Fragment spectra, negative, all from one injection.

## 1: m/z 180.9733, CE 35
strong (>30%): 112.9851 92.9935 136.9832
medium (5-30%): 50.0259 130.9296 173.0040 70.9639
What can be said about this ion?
Likely inorganic or metal-containing ion. Estimated probability 0.80. The spectrum may be mixed. RT = 286 s

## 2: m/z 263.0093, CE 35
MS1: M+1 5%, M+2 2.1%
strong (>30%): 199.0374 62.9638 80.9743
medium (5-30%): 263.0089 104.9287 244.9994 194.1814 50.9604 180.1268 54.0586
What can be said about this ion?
Best ion formula, uncertain: C5H13O8P2-. Estimated probability 0.89. RT = 284 s.
Annotated peaks: 263.0089: precursor | 80.9743: H2O3P-

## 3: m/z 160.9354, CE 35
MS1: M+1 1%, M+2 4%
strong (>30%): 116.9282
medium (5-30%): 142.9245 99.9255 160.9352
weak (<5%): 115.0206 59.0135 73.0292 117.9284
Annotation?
Likely inorganic or metal-containing ion. Estimated probability 0.80. RT = 293 s

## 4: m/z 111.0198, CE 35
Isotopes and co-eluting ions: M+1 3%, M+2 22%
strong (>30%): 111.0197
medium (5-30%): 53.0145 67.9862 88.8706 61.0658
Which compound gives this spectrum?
Best ion formula, uncertain: C4H3N2O2-. RT = 289 s

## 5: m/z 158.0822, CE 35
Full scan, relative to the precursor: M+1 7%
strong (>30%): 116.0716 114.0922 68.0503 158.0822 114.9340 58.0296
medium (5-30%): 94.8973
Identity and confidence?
[M-H]- of C7H13NO3; best candidate, uncertain: C2:0 N-Acyl 5-aminovaleric acid, CC(=O)NCCCCC(=O)O. Estimated probability 0.68. RT = 287 s.
Annotated peaks: 158.0822: precursor | 116.0716: C5H10NO2- (loss of C2H2O) | 114.0922: C6H12NO- (loss of CO2) | 68.0503: C4H6N- (loss of C3H6O3) | 58.0296: C2H4NO-
Candidates for C7H13NO3 [M-H]-, with the chance of each: 0.68 C2:0 N-Acyl 5-aminovaleric acid, CC(=O)NCCCCC(=O)O | 0.08 N-acetylnorvaline, CCCC(NC(C)=O)C(=O)O | 0.24 other

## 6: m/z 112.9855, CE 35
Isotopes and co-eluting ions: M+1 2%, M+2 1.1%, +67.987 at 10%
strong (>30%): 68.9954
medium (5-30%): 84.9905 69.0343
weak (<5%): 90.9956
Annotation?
Likely Trifluoroacetic acid, O=C(O)C(F)(F)F (C2HF3O2, [M-H]-). Likely class: Carboxylic acids and derivatives. Estimated probability 0.81. RT = 289 s.
Annotated peaks: 84.9905: CF3O- (loss of CO) | 68.9954: CF3- (loss of CO2)
Candidates for C2HF3O2 [M-H]-, with the chance of each: 0.81 Trifluoroacetic acid, O=C(O)C(F)(F)F | 0.19 other

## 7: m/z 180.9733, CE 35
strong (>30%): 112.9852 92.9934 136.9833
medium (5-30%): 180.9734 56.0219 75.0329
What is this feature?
Likely inorganic or metal-containing ion. Estimated probability 0.80. The spectrum may be mixed. RT = 292 s

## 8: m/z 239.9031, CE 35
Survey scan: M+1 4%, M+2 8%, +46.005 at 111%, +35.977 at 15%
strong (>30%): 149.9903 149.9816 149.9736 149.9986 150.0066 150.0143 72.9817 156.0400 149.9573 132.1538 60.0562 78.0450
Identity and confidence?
Best ion formula, uncertain: C6HCl3NO3-. This scan alone may not settle the call. Some main peaks are unassigned, so the spectrum may be mixed. RT = 283 s

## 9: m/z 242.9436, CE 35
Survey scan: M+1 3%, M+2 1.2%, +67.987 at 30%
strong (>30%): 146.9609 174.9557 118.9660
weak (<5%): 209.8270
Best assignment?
Likely inorganic or metal-containing ion. This scan alone may not settle the call. Estimated probability 0.78. RT = 288 s

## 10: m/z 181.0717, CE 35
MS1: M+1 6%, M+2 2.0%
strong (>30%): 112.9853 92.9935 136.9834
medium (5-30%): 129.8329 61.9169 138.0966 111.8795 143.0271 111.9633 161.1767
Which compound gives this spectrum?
Best ion formula, uncertain: C6H13O6-. Some main peaks are unassigned, so the spectrum may be mixed. RT = 288 s

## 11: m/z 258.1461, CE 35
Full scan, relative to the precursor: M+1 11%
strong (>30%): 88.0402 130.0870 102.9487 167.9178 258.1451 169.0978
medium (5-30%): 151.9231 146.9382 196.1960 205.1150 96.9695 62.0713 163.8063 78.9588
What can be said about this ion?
Best ion formula, uncertain: C11H20N3O4-. This scan alone may not settle the call. Some main peaks are unassigned, so the spectrum may be mixed. RT = 284 s

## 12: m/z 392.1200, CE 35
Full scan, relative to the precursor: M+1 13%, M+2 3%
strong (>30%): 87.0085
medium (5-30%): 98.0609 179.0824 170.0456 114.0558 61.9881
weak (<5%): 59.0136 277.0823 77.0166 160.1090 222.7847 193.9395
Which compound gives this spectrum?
C15H22NO11-; most likely C15H23NO11 as [M-H]-. No structure assigned. Likely class: Organooxygen compounds. Estimated probability 0.90. RT = 292 s.
Annotated peaks: 170.0456: C7H8NO4- | 114.0558: C5H8NO2- | 98.0609: C5H8NO- | 87.0085: C3H3O3-
Candidates for C15H23NO11 [M-H]-, with the chance of each: 0.18 CC(=O)NC1C(O)CC(O)(C(=O)O)OC1C(O)C(COC(C)=O)OC(C)=O | 0.12 CC(=O)NC1C(O)CC(O)(C(=O)O)OC1C(OC(C)=O)C(O)COC(C)=O | 0.03 CC(=O)NC(C(O)CC(=O)C(=O)O)C(O)C(OC(C)=O)C(O)COC(C)=O | 0.67 other

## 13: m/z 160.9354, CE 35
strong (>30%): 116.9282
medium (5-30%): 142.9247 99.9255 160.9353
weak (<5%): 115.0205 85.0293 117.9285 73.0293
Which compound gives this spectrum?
Likely inorganic or metal-containing ion. Estimated probability 0.80. RT = 287 s

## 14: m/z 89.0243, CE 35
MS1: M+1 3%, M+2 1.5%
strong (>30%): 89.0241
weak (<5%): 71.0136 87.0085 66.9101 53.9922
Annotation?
C3H5O3-; most likely C3H6O3 as [M-H]-. No structure assigned. RT = 287 s

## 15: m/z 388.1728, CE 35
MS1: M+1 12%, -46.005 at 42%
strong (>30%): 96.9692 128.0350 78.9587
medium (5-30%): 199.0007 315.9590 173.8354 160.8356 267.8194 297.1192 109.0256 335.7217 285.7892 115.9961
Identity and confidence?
Composition C16H26N3O8-; not identified further. This scan alone may not settle the call. Some main peaks are unassigned, so the spectrum may be mixed. RT = 288 s

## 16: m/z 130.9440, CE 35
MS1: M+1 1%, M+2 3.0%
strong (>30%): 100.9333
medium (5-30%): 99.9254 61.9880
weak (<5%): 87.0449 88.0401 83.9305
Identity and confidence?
Likely inorganic or metal-containing ion. Estimated probability 0.80. RT = 288 s

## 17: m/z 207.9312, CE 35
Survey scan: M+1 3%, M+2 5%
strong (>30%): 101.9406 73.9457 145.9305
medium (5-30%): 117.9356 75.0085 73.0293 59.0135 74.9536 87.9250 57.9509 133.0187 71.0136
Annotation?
Likely inorganic or metal-containing ion. Estimated probability 0.80. RT = 286 s

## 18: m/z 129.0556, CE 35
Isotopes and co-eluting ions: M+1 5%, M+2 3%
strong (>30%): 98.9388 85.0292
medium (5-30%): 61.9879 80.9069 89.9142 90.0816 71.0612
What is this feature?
Best ion formula, uncertain: C6H9O3-. Some main peaks are unassigned, so the spectrum may be mixed. RT = 286 s

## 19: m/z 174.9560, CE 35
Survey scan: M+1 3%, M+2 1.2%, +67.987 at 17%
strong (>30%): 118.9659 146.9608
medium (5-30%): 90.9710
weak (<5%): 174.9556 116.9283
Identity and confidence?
Likely calcium adduct ion: CaC3H3O6-. Estimated probability 0.89. RT = 289 s

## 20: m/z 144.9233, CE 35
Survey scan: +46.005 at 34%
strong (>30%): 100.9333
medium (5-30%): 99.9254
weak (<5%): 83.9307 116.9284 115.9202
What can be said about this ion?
Likely inorganic or metal-containing ion. Estimated probability 0.80. RT = 291 s

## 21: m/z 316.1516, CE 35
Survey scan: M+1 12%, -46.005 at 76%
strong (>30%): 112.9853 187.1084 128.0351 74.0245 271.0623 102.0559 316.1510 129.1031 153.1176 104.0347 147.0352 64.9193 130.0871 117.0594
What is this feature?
Best ion formula, uncertain: C13H22N3O6-. This spectrum alone may not be enough to confirm it. RT = 285 s

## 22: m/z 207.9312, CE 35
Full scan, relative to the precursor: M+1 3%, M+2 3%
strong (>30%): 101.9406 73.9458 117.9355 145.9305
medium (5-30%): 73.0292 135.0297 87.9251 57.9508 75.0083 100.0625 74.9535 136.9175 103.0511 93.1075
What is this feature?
Likely inorganic or metal-containing ion. Estimated probability 0.80. RT = 291 s

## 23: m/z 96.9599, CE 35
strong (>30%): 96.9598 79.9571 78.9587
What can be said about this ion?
Likely inorganic or metal-containing ion. Estimated probability 0.65. RT = 287 s

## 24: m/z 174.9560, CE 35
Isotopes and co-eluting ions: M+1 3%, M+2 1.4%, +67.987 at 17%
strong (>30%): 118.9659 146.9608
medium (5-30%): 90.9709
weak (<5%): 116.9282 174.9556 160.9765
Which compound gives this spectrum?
Likely calcium adduct ion: CaC3H3O6-. Estimated probability 0.89. RT = 284 s

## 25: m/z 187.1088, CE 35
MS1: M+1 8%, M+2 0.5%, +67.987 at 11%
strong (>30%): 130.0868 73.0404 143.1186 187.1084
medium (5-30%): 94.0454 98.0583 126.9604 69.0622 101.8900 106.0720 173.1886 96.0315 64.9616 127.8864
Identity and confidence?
C8H15N2O3-; most likely C8H16N2O3 as [M-H]-. No structure assigned. Likely class: Carboxylic acids and derivatives. This scan alone may not settle the call. Estimated probability 0.81. RT = 291 s.
Annotated peaks: 187.1084: precursor | 143.1186: C7H15N2O- (loss of CO2) | 130.0868: C6H12NO2- (loss of C2H3NO) | 73.0404: C2H5N2O-
Candidates for C8H16N2O3 [M-H]-, with the chance of each: 0.28 Gly-Leu, CC(C)CC(NC(=O)CN)C(=O)O | 0.72 other

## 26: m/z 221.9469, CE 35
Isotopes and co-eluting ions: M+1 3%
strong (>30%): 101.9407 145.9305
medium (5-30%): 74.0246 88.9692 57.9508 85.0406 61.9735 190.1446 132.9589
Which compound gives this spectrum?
Likely inorganic or metal-containing ion. Estimated probability 0.80. RT = 286 s

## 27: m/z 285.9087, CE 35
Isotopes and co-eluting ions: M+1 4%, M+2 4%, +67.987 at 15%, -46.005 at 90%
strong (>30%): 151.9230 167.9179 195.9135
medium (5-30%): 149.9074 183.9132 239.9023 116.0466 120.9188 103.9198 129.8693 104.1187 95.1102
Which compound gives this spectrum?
Likely inorganic or metal-containing ion. Estimated probability 0.80. RT = 283 s

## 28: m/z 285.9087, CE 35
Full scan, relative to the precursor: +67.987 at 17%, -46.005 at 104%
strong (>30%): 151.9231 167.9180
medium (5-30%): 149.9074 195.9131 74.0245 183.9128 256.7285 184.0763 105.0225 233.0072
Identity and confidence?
Likely inorganic or metal-containing ion. Estimated probability 0.80. RT = 290 s

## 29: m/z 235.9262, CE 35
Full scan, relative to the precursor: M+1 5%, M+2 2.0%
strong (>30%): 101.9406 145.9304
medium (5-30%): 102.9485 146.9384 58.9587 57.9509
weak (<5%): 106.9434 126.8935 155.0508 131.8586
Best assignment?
Likely inorganic or metal-containing ion. Estimated probability 0.80. RT = 292 s

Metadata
Organism: Homo sapiens
Acquired on: Thermo Fusion Tribrid Orbitrap
This injection: treatment: none (non-IBD control); material: colon biopsy; clinical group: non-IBD control; factor: Control; chromatography: Reversed phase; ACQUITY UPLC CSH C18 (100 x 1 mm, 1.7 um)
Project: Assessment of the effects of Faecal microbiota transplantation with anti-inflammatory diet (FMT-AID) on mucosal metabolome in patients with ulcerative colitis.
